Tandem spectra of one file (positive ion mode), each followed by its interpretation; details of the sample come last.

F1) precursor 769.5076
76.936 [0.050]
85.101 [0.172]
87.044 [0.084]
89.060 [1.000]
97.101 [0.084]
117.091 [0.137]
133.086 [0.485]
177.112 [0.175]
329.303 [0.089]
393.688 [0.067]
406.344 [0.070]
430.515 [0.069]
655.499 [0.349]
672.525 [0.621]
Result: Low-mass fragments fit 133.086 C6H13O3+, 117.091 C6H13O2+, 97.101 C7H13+, 89.060 C4H9O2+, 87.044 C4H7O2+, 85.101 C6H13+. Retention 6.3 min.

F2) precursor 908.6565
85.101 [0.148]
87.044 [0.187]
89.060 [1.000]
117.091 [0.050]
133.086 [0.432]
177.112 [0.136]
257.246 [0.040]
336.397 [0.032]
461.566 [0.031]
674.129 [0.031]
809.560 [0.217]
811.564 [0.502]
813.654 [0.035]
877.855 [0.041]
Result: Low-mass fragments fit 133.086 C6H13O3+, 89.060 C4H9O2+, 87.044 C4H7O2+, 85.101 C6H13+. Retention 6.4 min.

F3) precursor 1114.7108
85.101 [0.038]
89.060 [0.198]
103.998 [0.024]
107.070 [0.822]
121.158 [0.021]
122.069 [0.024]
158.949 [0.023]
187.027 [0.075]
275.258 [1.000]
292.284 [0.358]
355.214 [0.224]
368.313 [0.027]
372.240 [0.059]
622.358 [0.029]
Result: Low-mass fragments fit 107.070 C4H11O3+, 89.060 C4H9O2+. Retention 4.8 min.

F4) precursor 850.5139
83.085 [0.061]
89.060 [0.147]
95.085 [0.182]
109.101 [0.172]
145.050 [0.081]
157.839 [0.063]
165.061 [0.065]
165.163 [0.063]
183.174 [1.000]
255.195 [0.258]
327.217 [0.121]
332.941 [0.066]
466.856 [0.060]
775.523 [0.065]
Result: Ion C42H76NO16+, likely [2M+NH4]+ of C21H36O8; structure open. This ion alone may not settle the call. Estimated probability 0.88. Retention 7.0 min.
Peak assignments: 327.217 = C18H31O5+; 255.195 = C15H27O3+; 183.174 = C12H23O+; 165.163 = C12H21+; 145.050 = C6H9O4+; 109.101 = C8H13+; 95.085 = C7H11+; 89.060 = C4H9O2+; 83.085 = C6H11+

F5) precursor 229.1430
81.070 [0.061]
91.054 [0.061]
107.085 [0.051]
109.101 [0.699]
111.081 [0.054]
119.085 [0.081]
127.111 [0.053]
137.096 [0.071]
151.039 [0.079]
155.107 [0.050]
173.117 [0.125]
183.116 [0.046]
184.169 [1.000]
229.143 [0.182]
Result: Ion C12H21O4+, likely [M+H]+ of C12H20O4; structure open. Retention 4.6 min.

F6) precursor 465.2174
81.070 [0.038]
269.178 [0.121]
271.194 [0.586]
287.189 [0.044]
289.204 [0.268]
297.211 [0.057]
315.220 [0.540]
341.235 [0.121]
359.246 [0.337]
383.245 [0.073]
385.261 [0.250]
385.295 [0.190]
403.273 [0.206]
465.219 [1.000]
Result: Losses from the precursor: SO3 to 385.261. Low-mass fragments fit 81.070 C6H9+. Retention 5.8 min.

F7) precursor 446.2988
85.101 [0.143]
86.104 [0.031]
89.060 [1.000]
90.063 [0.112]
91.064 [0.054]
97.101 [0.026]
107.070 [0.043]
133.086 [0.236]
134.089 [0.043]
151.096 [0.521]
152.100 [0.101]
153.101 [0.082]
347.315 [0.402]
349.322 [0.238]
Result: Low-mass fragments fit 151.096 C6H15O4+, 133.086 C6H13O3+, 89.060 C4H9O2+, 85.101 C6H13+. Retention 5.7 min.

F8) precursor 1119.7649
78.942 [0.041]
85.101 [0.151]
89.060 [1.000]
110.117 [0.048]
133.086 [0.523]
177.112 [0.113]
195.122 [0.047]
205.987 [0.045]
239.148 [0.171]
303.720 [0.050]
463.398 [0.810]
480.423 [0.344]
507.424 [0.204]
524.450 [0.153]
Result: Low-mass fragments fit 133.086 C6H13O3+, 89.060 C4H9O2+, 85.101 C6H13+. Retention 7.3 min.

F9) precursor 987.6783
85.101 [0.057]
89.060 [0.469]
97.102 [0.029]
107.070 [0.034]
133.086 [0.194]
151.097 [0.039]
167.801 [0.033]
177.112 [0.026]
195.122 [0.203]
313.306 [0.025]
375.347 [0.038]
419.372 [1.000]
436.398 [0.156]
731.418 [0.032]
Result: Low-mass fragments fit 133.086 C6H13O3+, 89.060 C4H9O2+, 85.101 C6H13+. Retention 7.1 min.

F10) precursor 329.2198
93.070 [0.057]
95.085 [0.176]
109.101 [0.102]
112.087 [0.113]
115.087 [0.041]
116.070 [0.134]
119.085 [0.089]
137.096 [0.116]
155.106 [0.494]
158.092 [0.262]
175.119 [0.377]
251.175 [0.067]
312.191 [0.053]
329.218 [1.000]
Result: Ion C15H29N4O4+, likely [M+H]+ of C15H28N4O4; structure open. Estimated probability 0.70. Retention 3.7 min.
Peak assignments: 329.218 = precursor; 312.191 = C15H26N3O4+ loss of NH3; 251.175 = C14H23N2O2+ loss of CH6N2O2; 175.119 = C6H15N4O2+; 158.092 = C6H12N3O2+; 155.106 = C9H15O2+; 137.096 = C9H13O+; 119.085 = C9H11+; 116.070 = C5H10NO2+; 115.087 = C5H11N2O+; 112.087 = C5H10N3+; 109.101 = C8H13+; 95.085 = C7H11+; 93.070 = C7H9+

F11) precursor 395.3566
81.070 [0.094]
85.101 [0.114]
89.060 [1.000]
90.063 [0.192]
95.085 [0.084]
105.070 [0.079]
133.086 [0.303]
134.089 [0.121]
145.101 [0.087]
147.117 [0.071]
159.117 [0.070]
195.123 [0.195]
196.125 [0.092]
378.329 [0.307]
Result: Ion formula probably C21H48NO5+. What was isolated is the M+1 isotope of that ion. Estimated probability 0.68. Retention 7.0 min.

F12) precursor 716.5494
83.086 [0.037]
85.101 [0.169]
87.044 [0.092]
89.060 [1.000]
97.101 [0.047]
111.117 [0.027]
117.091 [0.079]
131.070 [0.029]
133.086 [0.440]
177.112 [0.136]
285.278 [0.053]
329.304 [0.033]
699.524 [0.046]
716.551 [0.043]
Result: Tentatively CCCCCCCCCCCCCCOCCOCCOCCOCCOCCOCCOCCOCCOCCOCCOCCO or a related isomer (C36H74O12, [M+NH4]+). Likely class: Organooxygen compounds. Estimated probability 0.69. Retention 6.4 min.
Peak assignments: 716.551 = precursor; 699.524 = C36H75O12+ loss of NH3; 285.278 = C18H37O2+; 177.112 = C8H17O4+; 133.086 = C6H13O3+; 117.091 = C6H13O2+; 97.101 = C7H13+; 89.060 = C4H9O2+; 87.044 = C4H7O2+; 85.101 = C6H13+
Possible structures for C36H74O12 [M+NH4]+ (probability): CCCCCCCCCCCCCCOCCOCCOCCOCCOCCOCCOCCOCCOCCOCCOCCO 0.69; other 0.31

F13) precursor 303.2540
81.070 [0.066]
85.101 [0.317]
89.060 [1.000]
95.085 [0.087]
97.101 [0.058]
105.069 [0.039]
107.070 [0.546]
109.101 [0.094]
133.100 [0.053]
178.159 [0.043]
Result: Ion C17H35O4+, likely [M+H]+ of C17H34O4; structure open. Estimated probability 0.89. Retention 5.8 min.
Peak assignments: 133.100 = C10H13+; 109.101 = C8H13+; 107.070 = C4H11O3+; 97.101 = C7H13+; 95.085 = C7H11+; 85.101 = C6H13+; 81.070 = C6H9+
Possible structures for C17H34O4 [M+H]+ (probability): 2-(2-hydroxyethoxy)ethyl tridecanoate, CCCCCCCCCCCCC(=O)OCCOCCO 0.15; other 0.85

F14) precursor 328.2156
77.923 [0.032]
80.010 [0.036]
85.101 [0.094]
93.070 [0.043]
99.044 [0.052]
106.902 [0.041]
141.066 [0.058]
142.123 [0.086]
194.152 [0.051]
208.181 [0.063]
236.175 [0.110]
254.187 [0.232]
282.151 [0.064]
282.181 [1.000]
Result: Low-mass fragments fit 142.123 C8H16NO+, 99.044 C5H7O2+, 85.101 C6H13+. Retention 4.7 min.

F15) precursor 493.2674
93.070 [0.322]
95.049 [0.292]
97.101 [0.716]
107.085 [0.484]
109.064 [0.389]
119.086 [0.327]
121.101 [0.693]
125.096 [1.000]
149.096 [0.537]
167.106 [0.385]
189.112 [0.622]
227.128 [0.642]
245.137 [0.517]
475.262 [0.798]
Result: Low-mass fragments fit 149.096 C10H13O+, 125.096 C8H13O+, 121.101 C9H13+, 119.086 C9H11+, 109.064 C7H9O+, 107.085 C8H11+, 97.101 C7H13+, 95.049 C6H7O+, 93.070 C7H9+. Retention 3.9 min.

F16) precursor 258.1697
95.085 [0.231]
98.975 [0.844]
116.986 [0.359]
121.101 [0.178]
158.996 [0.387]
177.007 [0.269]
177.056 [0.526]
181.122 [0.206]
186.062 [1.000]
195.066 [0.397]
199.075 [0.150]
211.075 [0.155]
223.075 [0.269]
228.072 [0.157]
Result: Ion C13H24NO4+, likely [M+NH4]+ of C13H20O4; structure open. Some main peaks are unassigned, so the spectrum may be mixed. Retention 3.3 min.

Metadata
Study organism: Homo sapiens
Instrument: Q Exactive
Sample: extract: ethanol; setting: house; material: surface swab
Title: Homechem LCMS data
Keywords: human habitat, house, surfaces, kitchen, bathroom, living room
